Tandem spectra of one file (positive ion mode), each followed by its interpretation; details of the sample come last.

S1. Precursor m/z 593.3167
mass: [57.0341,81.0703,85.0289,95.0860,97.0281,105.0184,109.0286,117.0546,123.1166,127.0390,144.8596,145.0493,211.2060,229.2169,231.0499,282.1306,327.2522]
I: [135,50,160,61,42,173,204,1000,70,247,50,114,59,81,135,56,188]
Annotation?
Tentative formulas, best first: C28H49O13+ 0.80; C32H51O6P2+ 0.09. If right, neutral C28H48O13, [M+H]+. Assuming C28H49O13+: peaks explained: 327.2522 C19H35O4+, 231.0499 C9H11O7+, 229.2169 C14H29O2+, 211.2060 C14H27O+, 145.0493 C6H9O4+, 127.0390 C6H7O3+, 123.1166 C9H15+, 117.0546 C5H9O3+, 109.0286 C6H5O2+, 105.0184 C3H5O4+, 97.0281 C5H5O2+, 95.0860 C7H11+, 85.0289 C4H5O2+, 81.0703 C6H9+, 57.0341 C3H5O+. tR 359 s.

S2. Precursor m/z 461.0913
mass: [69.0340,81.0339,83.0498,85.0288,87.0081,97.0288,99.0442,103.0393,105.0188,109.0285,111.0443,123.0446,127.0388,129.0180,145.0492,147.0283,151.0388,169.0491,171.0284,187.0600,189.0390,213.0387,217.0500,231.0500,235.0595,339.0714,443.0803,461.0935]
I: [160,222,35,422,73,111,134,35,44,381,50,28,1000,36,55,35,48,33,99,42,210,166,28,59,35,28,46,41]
label: ["C4H5O+","C5H5O+",null,"C4H5O2+","C3H3O3+","C5H5O2+","C5H7O2+",null,"C3H5O4+","C6H5O2+","C6H7O2+",null,"C6H7O3+",null,"C6H9O4+",null,"C8H7O3+",null,"C7H7O5+","C8H11O5+","C7H9O6+","C9H9O6+",null,"C9H11O7+",null,null,"C18H19O13+ (H2O lost)","C18H21O14+ precursor"]
What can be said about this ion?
Best ion formula, uncertain: C18H21O14+. tR 363 s.

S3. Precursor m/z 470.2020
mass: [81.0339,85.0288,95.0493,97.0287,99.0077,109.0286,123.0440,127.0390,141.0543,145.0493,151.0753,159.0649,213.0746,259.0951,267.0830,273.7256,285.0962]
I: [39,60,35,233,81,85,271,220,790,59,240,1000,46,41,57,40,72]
label: [null,"C4H5O2+",null,"C5H5O2+","C4H3O3+","C6H5O2+","C7H7O2+","C6H7O3+","C7H9O3+","C6H9O4+","C9H11O2+","C7H11O4+",null,null,null,null,"C13H17O7+"]
Identity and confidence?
Best ion formula, uncertain: C22H32NO10+. Another ion of the same compound would help confirm this. tR 372 s.

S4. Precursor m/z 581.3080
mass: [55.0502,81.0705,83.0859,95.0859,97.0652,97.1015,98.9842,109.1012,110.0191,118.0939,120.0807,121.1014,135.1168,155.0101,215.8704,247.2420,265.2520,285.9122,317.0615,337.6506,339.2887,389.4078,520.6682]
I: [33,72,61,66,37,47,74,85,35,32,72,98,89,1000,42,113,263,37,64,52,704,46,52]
label: [null,"C6H9+","C6H11+","C7H11+",null,"C7H13+","H4O4P+","C8H13+",null,null,null,"C9H13+","C10H15+","C3H8O5P+",null,"C18H31+","C18H33O+",null,null,null,"C21H39O3+",null,null]
What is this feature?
A weak lead: LPI 18:1, C27H51O12P, [M+H-H2O]+. tR 403 s.

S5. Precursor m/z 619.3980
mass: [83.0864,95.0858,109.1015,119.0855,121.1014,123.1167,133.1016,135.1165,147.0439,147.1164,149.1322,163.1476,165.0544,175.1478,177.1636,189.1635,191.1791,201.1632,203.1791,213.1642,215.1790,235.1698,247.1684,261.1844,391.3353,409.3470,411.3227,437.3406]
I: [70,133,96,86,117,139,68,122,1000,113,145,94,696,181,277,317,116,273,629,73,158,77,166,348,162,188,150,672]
label: ["C6H11+","C7H11+","C8H13+","C9H11+","C9H13+","C9H15+","C10H13+","C10H15+","C9H7O2+","C11H15+","C11H17+","C12H19+","C9H9O3+","C13H19+","C13H21+","C14H21+","C14H23+","C15H21+","C15H23+","C16H21+","C16H23+","C15H23O2+","C16H23O2+","C17H25O2+","C29H43+","C29H45O+",null,"C30H45O2+"]
Annotation?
Tentatively 3-O-cis-Coumaroylmaslinic acid, CC1(C)CCC2(C(=O)O)CCC3(C)C(=CCC4C5(C)CC(O)C(OC(=O)C=Cc6ccc(O)cc6)C(C)(C)C5CCC43C)C2C1 or a related isomer (C39H54O6, [M+H]+). Class: Prenol lipids. tR 457 s.
Structure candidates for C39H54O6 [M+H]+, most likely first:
  3-O-cis-Coumaroylmaslinic acid, CC1(C)CCC2(C(=O)O)CCC3(C)C(=CCC4C5(C)CC(O)C(OC(=O)C=Cc6ccc(O)cc6)C(C)(C)C5CCC43C)C2C1, p=0.17
  CC1CCC2(C(=O)O)CCC3(C)C(=CCC4C5(C)CC(O)C(OC(=O)C=Cc6ccc(O)cc6)C(C)(C)C5CCC43C)C2C1C, p=0.09
  something else, p=0.74

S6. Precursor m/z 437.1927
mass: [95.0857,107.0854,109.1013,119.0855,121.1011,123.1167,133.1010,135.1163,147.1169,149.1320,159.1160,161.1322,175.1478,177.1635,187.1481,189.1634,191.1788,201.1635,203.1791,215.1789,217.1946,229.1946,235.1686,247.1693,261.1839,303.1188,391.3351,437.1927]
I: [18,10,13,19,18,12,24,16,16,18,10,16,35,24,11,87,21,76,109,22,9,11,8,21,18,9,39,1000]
label: ["C7H11+","C8H11+","C8H13+","C9H11+","C9H13+","C9H15+","C10H13+","C10H15+","C11H15+","C11H17+","C12H15+","C12H17+","C13H19+","C13H21+","C14H19+","C14H21+","C14H23+","C15H21+","C15H23+","C16H23+","C16H25+","C17H25+","C15H23O2+","C16H23O2+",null,null,null,"C24H30NaO6+ precursor"]
Best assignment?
Best ion formula, uncertain: C24H30NaO6+. Another ion of the same compound would help confirm this. tR 457 s.

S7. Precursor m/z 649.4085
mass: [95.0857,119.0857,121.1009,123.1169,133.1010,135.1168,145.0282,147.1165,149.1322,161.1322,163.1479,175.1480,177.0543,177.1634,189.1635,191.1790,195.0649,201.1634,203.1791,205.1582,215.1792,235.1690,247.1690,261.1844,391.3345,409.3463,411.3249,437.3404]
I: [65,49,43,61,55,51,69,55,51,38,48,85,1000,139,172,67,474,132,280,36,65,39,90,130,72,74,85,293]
label: ["C7H11+","C9H11+","C9H13+","C9H15+","C10H13+","C10H15+","C9H5O2+","C11H15+","C11H17+",null,"C12H19+","C13H19+","C10H9O3+","C13H21+","C14H21+","C14H23+","C10H11O4+","C15H21+","C15H23+",null,"C16H23+",null,"C16H23O2+","C17H25O2+","C29H43+","C29H45O+","C28H43O2+","C30H45O2+"]
Identity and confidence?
Tentatively Eucalyptolic acid, COc1cc(C=CC(=O)OC2C(O)CC3(C)C(CCC4(C)C3CC=C3C5CC(C)(C)CCC5(C(=O)O)CCC34C)C2(C)C)ccc1O or a related isomer (C40H56O7, [M+H]+). Class: Prenol lipids. tR 466 s.

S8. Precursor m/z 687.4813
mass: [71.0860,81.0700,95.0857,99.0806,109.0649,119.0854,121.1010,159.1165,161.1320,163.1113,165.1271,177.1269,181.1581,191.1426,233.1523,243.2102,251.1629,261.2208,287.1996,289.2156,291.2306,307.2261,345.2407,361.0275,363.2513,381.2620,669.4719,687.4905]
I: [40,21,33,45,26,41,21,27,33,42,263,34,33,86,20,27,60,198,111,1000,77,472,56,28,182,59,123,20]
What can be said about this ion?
Precursor loses H2O to 669.4719. Tentative formulas, best first: C39H68NaO8+ 0.57. If right, neutral C39H68O8, [M+Na]+. Assuming C39H68NaO8+: peaks explained: 669.4719 C39H66NaO7+, 363.2513 C20H36NaO4+, 345.2407 C20H34NaO3+, 261.2208 C18H29O+, 251.1629 C13H24NaO3+, 191.1426 C13H19O+, 165.1271 C11H17O+, 163.1113 C11H15O+, 119.0854 C9H11+, 99.0806 C6H11O+, 71.0860 C5H11+. tR 476 s.

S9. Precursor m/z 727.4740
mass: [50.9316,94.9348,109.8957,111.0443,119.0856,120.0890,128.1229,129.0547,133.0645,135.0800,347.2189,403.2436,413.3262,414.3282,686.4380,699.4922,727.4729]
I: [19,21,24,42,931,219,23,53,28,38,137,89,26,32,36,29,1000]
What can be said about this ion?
Fragments with one fitting formula: 119.0856 C9H11+. Tentative formulas, best first: C38H67N2O11+ 0.13. tR 478 s.

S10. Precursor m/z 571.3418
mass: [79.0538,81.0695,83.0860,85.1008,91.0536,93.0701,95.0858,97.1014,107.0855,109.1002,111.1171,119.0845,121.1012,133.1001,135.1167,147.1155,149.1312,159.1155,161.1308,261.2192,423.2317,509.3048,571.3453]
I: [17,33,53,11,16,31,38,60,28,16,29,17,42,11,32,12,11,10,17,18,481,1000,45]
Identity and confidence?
Tentative formulas, best first: C37H47O5+ 0.65. Assuming C37H47O5+: main product ions: 509.3048 C35H41O3+, 423.2317 C30H31O2+, 121.1012 C9H13+, 97.1014 C7H13+, 83.0860 C6H11+. tR 481 s.

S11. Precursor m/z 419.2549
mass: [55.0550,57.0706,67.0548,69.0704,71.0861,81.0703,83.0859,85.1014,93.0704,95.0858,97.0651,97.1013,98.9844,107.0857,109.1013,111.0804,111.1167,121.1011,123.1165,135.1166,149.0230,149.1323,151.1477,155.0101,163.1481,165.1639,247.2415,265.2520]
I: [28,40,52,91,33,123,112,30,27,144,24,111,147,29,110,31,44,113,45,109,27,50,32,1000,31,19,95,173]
label: [null,"C4H9+","C5H7+","C5H9+",null,"C6H9+","C6H11+",null,null,"C7H11+",null,"C7H13+","H4O4P+",null,"C8H13+",null,"C8H15+","C9H13+","C9H15+","C10H15+",null,"C11H17+",null,"C3H8O5P+",null,null,"C18H31+","C18H33O+"]
Best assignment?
Tentatively CPA(18:1(9Z)/0:0), CCCCCCCCC=CCCCCCCCC(=O)OCC1COP(=O)(O)O1 or a related isomer (C21H39O6P, [M+H]+). Class: Glycerophospholipids. tR 507 s.

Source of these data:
Organism: Pyrrosia lingua
Instrument: Orbitrap Fusion
Study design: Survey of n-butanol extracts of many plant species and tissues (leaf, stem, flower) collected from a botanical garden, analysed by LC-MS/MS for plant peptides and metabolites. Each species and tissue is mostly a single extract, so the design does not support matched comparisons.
Material: stem
Setting: botanical garden, adult live plants
Study: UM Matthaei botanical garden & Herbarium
